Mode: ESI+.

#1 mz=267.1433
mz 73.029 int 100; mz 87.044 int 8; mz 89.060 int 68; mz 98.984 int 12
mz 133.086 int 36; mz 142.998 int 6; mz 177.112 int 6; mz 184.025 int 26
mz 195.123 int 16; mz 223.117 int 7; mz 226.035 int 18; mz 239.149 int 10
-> Likely formula C11H22O7 ([M+H]+, ion C11H23O7+). Estimated probability 0.85. RT = 6.7 min.
Ranked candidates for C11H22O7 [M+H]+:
- O=COCCOCCOCCOCCOCCO (in silico) 19%
- none of these 81%
Fragment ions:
- m/z 73.029 C3H5O2+
- m/z 87.044 C4H7O2+
- m/z 89.060 C4H9O2+
- m/z 133.086 C6H13O3+
- m/z 177.112 C8H17O4+
- m/z 195.123 C8H19O5+
- m/z 223.117 C9H19O6+
- m/z 239.149 C10H23O6+

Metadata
Source given for the study: environmental samples
Mass spectrometer: Q Exactive
Preparation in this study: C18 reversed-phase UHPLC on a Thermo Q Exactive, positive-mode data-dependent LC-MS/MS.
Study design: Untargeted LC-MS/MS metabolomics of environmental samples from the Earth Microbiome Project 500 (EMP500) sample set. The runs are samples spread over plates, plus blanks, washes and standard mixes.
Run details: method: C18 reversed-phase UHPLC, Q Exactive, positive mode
Dataset: EMP 500 Metabolomics
